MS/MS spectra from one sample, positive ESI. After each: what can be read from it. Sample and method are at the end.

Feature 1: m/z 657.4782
57.034 11 C3H5O+
59.050 100 C3H7O+
87.044 5 C4H7O2+
89.060 16 C4H9O2+
115.075 8 C6H11O2+
117.091 32 C6H13O2+
133.086 9
175.133 8 C9H19O3+
253.216 23 C16H29O2+
447.347 4
Result: Tentatively PPG (11), CC(O)COC(C)COC(C)COC(C)COC(C)COC(C)COC(C)COC(C)COC(C)COC(C)COC(C)CO (C33H68O12, [M+H]+). Eluted at 331 s.
Structure candidates for C33H68O12 [M+H]+, most likely first: PPG (11), CC(O)COC(C)COC(C)COC(C)COC(C)COC(C)COC(C)COC(C)COC(C)COC(C)COC(C)CO, p=0.64 | something else, p=0.36

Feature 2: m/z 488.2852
81.070 24 C6H9+
93.070 24 C7H9+
95.049 31 C6H7O+
95.086 25 C7H11+
105.070 30 C8H9+
107.086 36 C8H11+
117.070 26 C9H9+
119.086 37 C9H11+
131.086 48 C10H11+
133.101 26
145.101 33 C11H13+
147.117 42 C11H15+
157.101 31 C12H13+
171.117 31 C13H15+
173.133 83 C13H17+
187.148 25 C14H19+
213.164 48 C16H21+
231.174 69 C16H23O+
291.195 36 C18H27O3+ (C6H15NO6 lost)
351.217 22 C20H31O5+ (C4H11NO4 lost)
401.167 48
419.178 100
Result: Ion C24H42NO9+, likely [M+NH4]+ of C24H38O9; structure open. Eluted at 329 s.

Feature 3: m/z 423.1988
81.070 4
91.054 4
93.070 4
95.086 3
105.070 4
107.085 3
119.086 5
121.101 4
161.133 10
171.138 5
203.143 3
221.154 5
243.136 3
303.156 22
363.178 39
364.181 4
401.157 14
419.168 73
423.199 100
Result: Ion C20H32NaO8+, likely [M+Na]+ of C20H32O8; structure open. Eluted at 324 s.

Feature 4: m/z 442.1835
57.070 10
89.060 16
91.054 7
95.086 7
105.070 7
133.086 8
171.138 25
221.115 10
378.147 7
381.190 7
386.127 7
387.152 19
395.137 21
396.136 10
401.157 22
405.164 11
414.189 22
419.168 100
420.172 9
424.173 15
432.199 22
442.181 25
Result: Losses from the precursor: H2O to 424.173, CO to 414.189. Small ions: 171.138 C10H19O2+, 105.070 C8H9+, 95.086 C7H11+, 91.054 C7H7+, 89.060 C4H9O2+, 57.070 C4H9+. Eluted at 324 s.

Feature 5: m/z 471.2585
79.054 17 C6H7+
81.070 27 C6H9+
91.054 23 C7H7+
93.070 25 C7H9+
95.049 45 C6H7O+
95.086 28 C7H11+
105.070 31 C8H9+
107.086 29 C8H11+
117.070 28 C9H9+
119.086 33 C9H11+
131.086 56 C10H11+
133.101 25
143.086 17 C11H11+
145.101 31 C11H13+
147.117 36 C11H15+
157.101 30 C12H13+
171.117 27 C13H15+
171.138 55 C10H19O2+
173.133 100 C13H17+
187.148 18 C14H19+
213.164 40 C16H21+
231.175 41 C16H23O+
Result: Ion formula probably C24H39O9+. Eluted at 329 s.

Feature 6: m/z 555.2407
67.055 15 C5H7+
69.070 5 C5H9+
79.054 13 C6H7+
81.070 10 C6H9+
89.060 5 C4H9O2+
91.054 16 C7H7+
93.070 13 C7H9+
95.086 11 C7H11+
105.070 12 C8H9+
107.086 11 C8H11+
117.070 38 C9H9+
119.086 13 C9H11+
131.086 51 C10H11+
145.101 38 C11H13+
171.138 19 C10H19O2+
173.133 100 C13H17+
174.136 7
315.156 5 C17H24NaO4+
375.178 9 C19H28NaO6+ (C6H12O6 lost)
435.197 16 C21H32NaO8+ (C4H8O4 lost)
495.219 32 C23H36NaO10+ (C2H4O2 lost)
555.240 45 C25H40NaO12+ precursor
Result: Ion C25H40NaO12+, likely [M+Na]+ of C25H40O12; structure open. This ion alone may not settle the call. Eluted at 320 s.

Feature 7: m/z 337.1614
67.055 2 C5H7+
69.070 3 C5H9+
79.054 8 C6H7+
81.070 3 C6H9+
93.070 12 C7H9+
95.086 4 C7H11+
97.065 2 C6H9O+
107.086 12 C8H11+
135.117 14 C10H15+
153.128 8 C10H17O+ (C6H9NaO5 lost)
171.138 5 C10H19O2+ (C6H7NaO4 lost)
217.120 4 C12H18NaO2+ (C4H8O4 lost)
277.141 47 C14H22NaO4+ (C2H4O2 lost)
277.172 2
278.144 3
319.243 3
337.162 100 C16H26NaO6+ precursor
Result: Ion C16H26NaO6+, likely [M+Na]+ of C16H26O6; structure open. Eluted at 322 s.
Structure candidates for C16H26O6 [M+Na]+, most likely first: CC(=O)OCC(C)C1CC(OC(C)=O)C(C)C1COC(C)=O, p=0.24 | CC(=O)OCC1(C)CCCC(OC(C)=O)C1(C)COC(C)=O, p=0.11 | CC(=O)OC1CC(C)(C(C)C)CC(OC(C)=O)C1OC(C)=O, p=0.08 | CC(=O)OCC(OC(C)=O)C(C)(C)C(C=C(C)C)OC(C)=O, p=0.08 | something else, p=0.49

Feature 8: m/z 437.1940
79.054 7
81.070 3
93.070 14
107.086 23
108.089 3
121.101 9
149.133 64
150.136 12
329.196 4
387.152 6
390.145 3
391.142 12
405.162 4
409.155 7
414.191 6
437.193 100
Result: Small ions: 149.133 C11H17+, 121.101 C9H13+, 107.086 C8H11+, 93.070 C7H9+, 81.070 C6H9+, 79.054 C6H7+. Eluted at 328 s.

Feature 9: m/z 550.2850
67.055 8 C5H7+
79.054 7 C6H7+
81.070 5 C6H9+
91.054 7 C7H7+
93.070 6 C7H9+
95.085 6 C7H11+
105.070 6 C8H9+
107.085 5 C8H11+
117.070 21 C9H9+
119.085 7 C9H11+
131.085 30 C10H11+
145.101 24 C11H13+
173.132 100 C13H17+
174.136 7
233.154 9 C15H21O2+
Result: Ion C25H44NO12+, likely [M+NH4]+ of C25H40O12; structure open. Eluted at 320 s.

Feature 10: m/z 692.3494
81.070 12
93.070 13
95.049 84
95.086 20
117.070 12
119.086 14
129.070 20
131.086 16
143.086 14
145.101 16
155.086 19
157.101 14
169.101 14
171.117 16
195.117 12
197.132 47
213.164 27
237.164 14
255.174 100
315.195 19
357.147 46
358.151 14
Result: Formula candidates: C32H54NO15+ (score 0.56, explains 100%). Top candidate: [M+NH4]+ of C32H50O15. Under C32H54NO15+: assigned ions: 357.147 C24H21O3+, 315.195 C20H27O3+, 255.174 C18H23O+, 237.164 C18H21+, 213.164 C16H21+, 197.132 C15H17+, 195.117 C15H15+, 171.117 C13H15+, 169.101 C13H13+, 157.101 C12H13+, 155.086 C12H11+, 145.101 C11H13+, 143.086 C11H11+, 131.086 C10H11+, 129.070 C10H9+, 119.086 C9H11+, 117.070 C9H9+, 95.086 C7H11+, 95.049 C6H7O+, 93.070 C7H9+, 81.070 C6H9+. Eluted at 327 s.

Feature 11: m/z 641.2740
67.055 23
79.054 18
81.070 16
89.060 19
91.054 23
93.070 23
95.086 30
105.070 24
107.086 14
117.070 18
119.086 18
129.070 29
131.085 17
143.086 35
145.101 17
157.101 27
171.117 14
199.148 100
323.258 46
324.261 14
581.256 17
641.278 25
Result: Formula candidates: C38H41O9+ (score 0.66, explains 92%); C26H45N2O16+ (score 0.12, explains 96%). Top candidate: [M+H]+ of C38H40O9. Under C38H41O9+: main product ions: 199.148 C15H19+, 171.117 C13H15+, 157.101 C12H13+, 145.101 C11H13+, 143.086 C11H11+, 131.085 C10H11+, 129.070 C10H9+, 119.086 C9H11+, 117.070 C9H9+, 107.086 C8H11+, 105.070 C8H9+, 95.086 C7H11+, 93.070 C7H9+, 91.054 C7H7+, 81.070 C6H9+, 79.054 C6H7+, 67.055 C5H7+. Eluted at 330 s.

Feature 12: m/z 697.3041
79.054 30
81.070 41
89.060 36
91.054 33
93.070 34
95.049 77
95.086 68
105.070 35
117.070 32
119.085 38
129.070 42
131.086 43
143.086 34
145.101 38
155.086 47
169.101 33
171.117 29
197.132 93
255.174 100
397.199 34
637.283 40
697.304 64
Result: Losses from the precursor: C2H4O2 to 637.283. Small ions: 171.117 C13H15+, 169.101 C13H13+, 155.086 C12H11+, 145.101 C11H13+, 143.086 C11H11+, 131.086 C10H11+, 129.070 C10H9+, 119.085 C9H11+, 117.070 C9H9+, 105.070 C8H9+, 95.086 C7H11+, 95.049 C6H7O+, 93.070 C7H9+, 91.054 C7H7+, 89.060 C4H9O2+, 81.070 C6H9+, 79.054 C6H7+. Formula candidates: C27H54O18P+ (score 0.29, explains 100%); C32H50NaO15+ (score 0.14, explains 100%). Eluted at 327 s.

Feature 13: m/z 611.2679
81.070 28 C6H9+
87.044 35 C4H7O2+
89.060 95 C4H9O2+
93.070 26 C7H9+
95.086 24 C7H11+
105.070 27 C8H9+
107.086 27 C8H11+
119.086 29 C9H11+
131.086 35 C10H11+
133.086 46
145.101 30 C11H13+
159.117 25 C12H15+
171.138 61 C10H19O2+
173.133 25 C13H17+
211.148 31 C16H19+
229.159 38 C16H21O+
241.180 24 C14H25O3+
371.183 27 C20H28NaO5+
431.203 44 C22H32NaO7+ (C6H12O6 lost)
491.225 41 C24H36NaO9+ (C4H8O4 lost)
551.245 47 C26H40NaO11+ (C2H4O2 lost)
611.266 100 C28H44NaO13+ precursor
Result: Ion formula probably C28H44NaO13+. Eluted at 326 s.

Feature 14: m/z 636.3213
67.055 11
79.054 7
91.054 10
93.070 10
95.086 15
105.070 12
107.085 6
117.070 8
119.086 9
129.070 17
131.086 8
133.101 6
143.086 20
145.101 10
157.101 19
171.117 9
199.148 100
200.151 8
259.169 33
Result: Formula candidates: C29H50NO14+ (score 0.64, explains 96%). Top candidate: [M+NH4]+ of C29H46O14. Under C29H50NO14+: assigned ions: 259.169 C17H23O2+, 199.148 C15H19+, 171.117 C13H15+, 157.101 C12H13+, 145.101 C11H13+, 143.086 C11H11+, 131.086 C10H11+, 129.070 C10H9+, 119.086 C9H11+, 117.070 C9H9+, 107.085 C8H11+, 105.070 C8H9+, 95.086 C7H11+, 93.070 C7H9+, 91.054 C7H7+, 79.054 C6H7+, 67.055 C5H7+. Eluted at 331 s.

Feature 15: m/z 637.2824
81.070 51 C6H9+
89.060 56 C4H9O2+
91.054 45 C7H7+
93.070 43 C7H9+
95.086 40 C7H11+
105.070 57 C8H9+
117.070 45 C9H9+
119.085 49 C9H11+
129.070 70 C10H9+
131.086 58 C10H11+
133.101 61
143.086 75 C11H11+
145.101 50 C11H13+
157.101 58 C12H13+
171.117 96 C13H15+
197.133 37 C15H17+
199.148 65 C15H19+
255.174 59 C18H23O+
259.169 44 C17H23O2+
517.240 41 C26H38NaO9+ (C4H8O4 lost)
577.262 61 C28H42NaO11+ (C2H4O2 lost)
637.282 100 C30H46NaO13+ precursor
Result: Ion formula probably C30H46NaO13+. Eluted at 327 s.

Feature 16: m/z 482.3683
57.034 100 C3H5O+
59.050 29 C3H7O+
81.070 8 C6H9+
99.080 20 C6H11O+
101.096 6 C6H13O+
115.075 16 C6H11O2+
117.091 8 C6H13O2+
157.122 47 C9H17O2+
171.138 4 C10H19O2+
253.216 5 C16H29O2+
Result: Ion C24H52NO8+, likely [M+NH4]+ of C24H48O8; structure open. Eluted at 329 s.
Structure candidates for C24H48O8 [M+NH4]+, most likely first: C=CCOCC(C)OCC(C)OCC(C)OCC(C)OCC(C)OCC(C)OCC(C)O (in silico), p=0.10 | 1,5,9,13,17,21,25,29-octaoxacyclodotriacontane, C1COCCCOCCCOCCCOCCCOCCCOCCCOCCCOC1, p=0.08 | something else, p=0.82

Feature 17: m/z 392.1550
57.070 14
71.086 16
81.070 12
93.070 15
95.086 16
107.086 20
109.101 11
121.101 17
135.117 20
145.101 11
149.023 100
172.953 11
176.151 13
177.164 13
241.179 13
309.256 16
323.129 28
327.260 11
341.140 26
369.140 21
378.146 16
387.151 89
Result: Small ions: 145.101 C11H13+, 135.117 C10H15+, 121.101 C9H13+, 109.101 C8H13+, 107.086 C8H11+, 95.086 C7H11+, 93.070 C7H9+, 81.070 C6H9+, 71.086 C5H11+, 57.070 C4H9+. Eluted at 325 s.

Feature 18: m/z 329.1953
55.055 5 C4H7+
67.055 19 C5H7+
69.070 10 C5H9+
79.054 31 C6H7+
81.070 42 C6H9+
83.086 10 C6H11+
85.065 7 C5H9O+
91.054 5 C7H7+
93.070 81 C7H9+
95.086 16 C7H11+
107.086 75 C8H11+
121.101 34 C9H13+
149.133 100 C11H17+ (C6H12O6 lost)
150.136 7
Result: Ion C17H29O6+, likely [M+H]+ of C17H28O6; structure open. Class: Carboxylic acids and derivatives. Eluted at 323 s.

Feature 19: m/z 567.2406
79.054 16 C6H7+
81.070 18 C6H9+
87.044 16 C4H7O2+
89.060 45 C4H9O2+
93.070 21 C7H9+
99.044 18 C5H7O2+
107.085 18 C8H11+
119.085 19 C9H11+
131.086 16 C10H11+
133.086 23
143.086 19 C11H11+
145.101 32 C11H13+
171.138 54 C10H19O2+
185.133 40 C14H17+
241.180 20 C14H25O3+
245.153 33 C16H21O2+
267.135 34 C16H20NaO2+
327.157 31 C18H24NaO4+
387.177 30 C20H28NaO6+ (C6H12O6 lost)
447.197 27
507.219 42 C24H36NaO10+ (C2H4O2 lost)
567.240 100 C26H40NaO12+ precursor
Result: Ion formula probably C26H40NaO12+. Eluted at 325 s.

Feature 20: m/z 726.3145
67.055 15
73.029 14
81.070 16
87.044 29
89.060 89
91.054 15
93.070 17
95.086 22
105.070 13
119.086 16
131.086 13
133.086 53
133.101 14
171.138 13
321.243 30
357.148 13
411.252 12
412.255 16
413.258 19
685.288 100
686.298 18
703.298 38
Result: Small ions: 171.138 C10H19O2+, 131.086 C10H11+, 119.086 C9H11+, 105.070 C8H9+, 95.086 C7H11+, 93.070 C7H9+, 91.054 C7H7+, 89.060 C4H9O2+, 87.044 C4H7O2+, 81.070 C6H9+, 73.029 C3H5O2+, 67.055 C5H7+. Eluted at 325 s.

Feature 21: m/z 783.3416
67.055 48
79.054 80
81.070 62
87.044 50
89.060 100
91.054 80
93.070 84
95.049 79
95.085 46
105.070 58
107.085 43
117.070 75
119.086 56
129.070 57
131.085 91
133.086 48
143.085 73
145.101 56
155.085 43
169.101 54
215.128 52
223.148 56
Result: Small ions: 169.101 C13H13+, 155.085 C12H11+, 145.101 C11H13+, 143.085 C11H11+, 131.085 C10H11+, 129.070 C10H9+, 119.086 C9H11+, 117.070 C9H9+, 107.085 C8H11+, 105.070 C8H9+, 95.085 C7H11+, 95.049 C6H7O+, 93.070 C7H9+, 91.054 C7H7+, 89.060 C4H9O2+, 87.044 C4H7O2+, 81.070 C6H9+, 79.054 C6H7+, 67.055 C5H7+. Eluted at 331 s.

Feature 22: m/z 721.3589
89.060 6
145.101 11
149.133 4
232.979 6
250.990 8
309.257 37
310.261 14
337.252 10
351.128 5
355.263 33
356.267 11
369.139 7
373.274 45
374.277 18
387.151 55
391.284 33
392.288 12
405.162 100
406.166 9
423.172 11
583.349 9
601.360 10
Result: Small ions: 145.101 C11H13+, 89.060 C4H9O2+. Eluted at 322 s.

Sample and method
Species: Homo sapiens
Acquired on: Q Exactive
Study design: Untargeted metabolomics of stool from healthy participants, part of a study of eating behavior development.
Method: C18 RP-UHPLC, Q Exactive, positive mode
Material: stool
Clinical group: healthy
Extract: ethanol-water (9:1)
Title: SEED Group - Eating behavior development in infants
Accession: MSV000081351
